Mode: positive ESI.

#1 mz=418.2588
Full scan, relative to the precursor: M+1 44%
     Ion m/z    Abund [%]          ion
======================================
     202.078          100   C16H10+•
     363.171           29
     156.183           24
     357.041           23
     154.978           19
Interpretation: Tentative composition C24H36NO5+. Eluted at 5.0 min. Energy setting: 23.

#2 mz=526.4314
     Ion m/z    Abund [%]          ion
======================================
     327.201          100  C14H31O8+
     202.078           43
     133.086           38
     341.305           35
      89.060           27
     184.073           21  C9H12O4+•
     104.107           19
     106.050           15
     177.112           15
     430.333           14
      92.009           13
     185.078           13
      74.076           12
     439.100           12
     400.909           11
Interpretation: Ion C27H60NO8+, likely [M+NH4]+ of C27H56O8; structure open. Class: Organooxygen compounds. A better scan would help confirm this. Eluted at 5.0 min. Energy setting: 23.
Structure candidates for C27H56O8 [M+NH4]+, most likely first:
CCCCCCCCCCCCCOCCOCCOCCOCCOCCOCCOCCO, p=0.25
CC(C)CCCCCCCCCCOCCOCCOCCOCCOCCOCCOCCO, p=0.04
other, p=0.71

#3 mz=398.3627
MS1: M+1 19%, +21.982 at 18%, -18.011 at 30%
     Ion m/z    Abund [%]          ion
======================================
     398.363          100  precursor
     380.353           67 C24H46NO2+
     134.117           67  C6H16NO2+
     116.107           39   C6H14NO+
     202.078           26
     268.088            6
     117.887            6
     143.021            6
     116.912            5
Interpretation: A weak lead: FA 18:1 amide of diisopropanolamine, C24H47NO3, [M+H]+. Eluted at 5.0 min. Energy setting: 23.

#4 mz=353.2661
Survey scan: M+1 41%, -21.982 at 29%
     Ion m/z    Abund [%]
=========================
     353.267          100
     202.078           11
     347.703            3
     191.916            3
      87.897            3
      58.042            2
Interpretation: Tentative composition C19H38NaO4+. This ion alone may not settle the call. Eluted at 5.1 min. Energy setting: 23.

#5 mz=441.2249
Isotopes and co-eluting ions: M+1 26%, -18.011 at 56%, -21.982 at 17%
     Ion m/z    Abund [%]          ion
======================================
     441.225          100  precursor
     202.078            9   C16H10+•
     281.964            2
      90.063            2
     325.756            1
Interpretation: Tentative composition C24H34NaO6+. This ion alone may not settle the call. Eluted at 5.1 min. Energy setting: 23.

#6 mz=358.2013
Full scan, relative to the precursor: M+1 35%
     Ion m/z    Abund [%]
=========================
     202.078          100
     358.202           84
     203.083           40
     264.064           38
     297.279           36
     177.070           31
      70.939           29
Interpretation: Tentative composition C21H28NO4+. A better scan would help confirm this. Eluted at 5.0 min. Energy setting: 23.

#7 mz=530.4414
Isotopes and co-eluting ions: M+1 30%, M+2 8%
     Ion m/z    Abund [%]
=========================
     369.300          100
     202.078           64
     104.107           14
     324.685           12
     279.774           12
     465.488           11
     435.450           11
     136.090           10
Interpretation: Tentative composition C30H60NO6+. Eluted at 5.0 min. Energy setting: 23.

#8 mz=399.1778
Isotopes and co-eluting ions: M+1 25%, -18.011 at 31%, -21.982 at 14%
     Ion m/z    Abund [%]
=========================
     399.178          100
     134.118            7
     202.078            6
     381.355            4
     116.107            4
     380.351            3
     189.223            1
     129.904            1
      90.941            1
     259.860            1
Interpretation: No formula scored well. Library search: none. Eluted at 5.1 min. Energy setting: 23.

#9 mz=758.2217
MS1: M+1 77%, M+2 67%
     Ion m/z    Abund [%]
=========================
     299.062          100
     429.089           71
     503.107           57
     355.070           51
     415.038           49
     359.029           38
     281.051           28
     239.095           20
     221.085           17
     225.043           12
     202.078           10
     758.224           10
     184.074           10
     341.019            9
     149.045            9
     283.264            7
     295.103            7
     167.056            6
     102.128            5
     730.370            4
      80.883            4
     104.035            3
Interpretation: No formula scored well. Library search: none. Eluted at 5.1 min. Energy setting: 23.

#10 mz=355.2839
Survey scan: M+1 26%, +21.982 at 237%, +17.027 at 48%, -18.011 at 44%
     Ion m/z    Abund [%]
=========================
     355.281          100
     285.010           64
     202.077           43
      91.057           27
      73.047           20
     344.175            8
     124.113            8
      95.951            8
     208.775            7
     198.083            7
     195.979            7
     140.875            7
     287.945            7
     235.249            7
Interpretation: Likely siloxane background ion. Eluted at 5.0 min. Energy setting: 23.

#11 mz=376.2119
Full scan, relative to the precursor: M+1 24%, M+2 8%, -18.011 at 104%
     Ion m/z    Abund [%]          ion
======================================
     202.078          100   C16H10+•
      88.978           36
     195.068           28  C13H9NO+•
     203.082           27
Interpretation: Tentative composition C21H30NO5+. A better scan would help confirm this. Eluted at 4.9 min. Energy setting: 23.

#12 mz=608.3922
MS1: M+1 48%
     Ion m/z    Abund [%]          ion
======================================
     184.073          100 C5H15NO4P+
     608.387           35  precursor
     202.077           27
     467.372           20  C28H51O5+
     558.066            6
     268.068            5
     556.851            5
     292.964            5
Interpretation: Tentative composition C30H59NO9P+. Class: Glycerophospholipids. Eluted at 5.0 min. Energy setting: 23.

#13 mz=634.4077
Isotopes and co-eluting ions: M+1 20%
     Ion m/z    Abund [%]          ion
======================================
     184.073          100 C5H15NO4P+
     493.389           58  C30H53O5+
     634.404           27  precursor
     202.078           22
     255.864            6
     355.018            6
     250.841            5
     142.051            5
     102.875            4
Interpretation: Tentative composition C32H61NO9P+. Class: Glycerophospholipids. Eluted at 5.0 min. Energy setting: 23.

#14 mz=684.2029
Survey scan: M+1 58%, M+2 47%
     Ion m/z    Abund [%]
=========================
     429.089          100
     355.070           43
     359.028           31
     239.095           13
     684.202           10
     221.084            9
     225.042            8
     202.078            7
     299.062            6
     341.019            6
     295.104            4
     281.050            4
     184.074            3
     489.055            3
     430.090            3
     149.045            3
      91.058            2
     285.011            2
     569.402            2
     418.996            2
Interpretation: Likely siloxane background ion. Eluted at 5.0 min. Energy setting: 23.

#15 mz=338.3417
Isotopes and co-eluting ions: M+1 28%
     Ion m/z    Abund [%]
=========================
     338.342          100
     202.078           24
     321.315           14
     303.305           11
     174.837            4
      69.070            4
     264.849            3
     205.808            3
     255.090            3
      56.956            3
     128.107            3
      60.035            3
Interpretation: Tentative composition C22H44NO+. Eluted at 5.0 min. Energy setting: 23.

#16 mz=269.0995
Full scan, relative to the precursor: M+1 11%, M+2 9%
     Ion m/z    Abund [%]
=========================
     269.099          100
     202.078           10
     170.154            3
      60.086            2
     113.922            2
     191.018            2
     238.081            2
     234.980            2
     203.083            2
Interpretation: Formula candidates: C17H17OS+ (score 0.27, explains 34%). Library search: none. Eluted at 4.9 min. Energy setting: 23.

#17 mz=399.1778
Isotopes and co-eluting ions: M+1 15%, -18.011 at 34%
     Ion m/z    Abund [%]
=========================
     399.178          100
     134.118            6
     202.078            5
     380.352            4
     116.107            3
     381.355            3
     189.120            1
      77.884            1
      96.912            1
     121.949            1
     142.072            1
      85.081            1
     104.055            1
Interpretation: No formula scored well. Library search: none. Eluted at 4.9 min. Energy setting: 23.

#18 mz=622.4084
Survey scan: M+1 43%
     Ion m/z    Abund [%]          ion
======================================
     184.073          100 C5H15NO4P+
     622.405           33  precursor
     202.078           13
     170.218            3
     200.104            3
     391.328            3
     305.375            3
     145.889            3
     248.094            3
     202.176            3
Interpretation: Likely the lipid PC 23:1;O (C31H60NO9P, [M+H]+). Eluted at 5.0 min. Energy setting: 23.

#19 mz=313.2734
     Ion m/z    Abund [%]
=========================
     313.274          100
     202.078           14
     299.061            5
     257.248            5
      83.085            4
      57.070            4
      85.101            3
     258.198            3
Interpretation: The ion is C19H37O3+. A better scan would help confirm this. Eluted at 5.1 min. Energy setting: 23.

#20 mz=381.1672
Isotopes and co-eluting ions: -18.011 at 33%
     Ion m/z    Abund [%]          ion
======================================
     381.167          100  precursor
     202.078           12   C16H10+•
     229.980            3
     171.112            2
     148.844            2
Interpretation: Tentative composition C21H26NaO5+. This ion alone may not settle the call. Eluted at 5.1 min. Energy setting: 23.

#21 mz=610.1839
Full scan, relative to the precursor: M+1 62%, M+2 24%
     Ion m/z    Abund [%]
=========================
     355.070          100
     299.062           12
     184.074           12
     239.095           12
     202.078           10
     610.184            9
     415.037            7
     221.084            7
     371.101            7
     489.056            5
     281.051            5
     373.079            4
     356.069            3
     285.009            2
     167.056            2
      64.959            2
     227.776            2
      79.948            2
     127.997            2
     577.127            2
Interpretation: Likely siloxane background ion. Eluted at 5.1 min. Energy setting: 23.

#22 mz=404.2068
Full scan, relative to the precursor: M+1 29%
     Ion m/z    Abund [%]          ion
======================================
     202.078          100   C16H10+•
     283.261           17
     383.348           14
     359.149           13  C20H23O6+
Interpretation: Tentative composition C22H30NO6+. Eluted at 5.0 min. Energy setting: 23.
Structure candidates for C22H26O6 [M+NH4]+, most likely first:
Tofogliflozin, CCc1ccc(Cc2ccc3c(c2)C2(OC3)OC(CO)C(O)C(O)C2O)cc1, p=0.14
other, p=0.86

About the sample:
Sample origin: Homo sapiens
MS platform: Thermo Orbitrap Exploris 240
Material: cultured fibroblast cells
Strain: HFF-hTERT fibroblasts
Time: 48 hours post infection
Treatment: HCMV infection (TB40/E-GFP)
Run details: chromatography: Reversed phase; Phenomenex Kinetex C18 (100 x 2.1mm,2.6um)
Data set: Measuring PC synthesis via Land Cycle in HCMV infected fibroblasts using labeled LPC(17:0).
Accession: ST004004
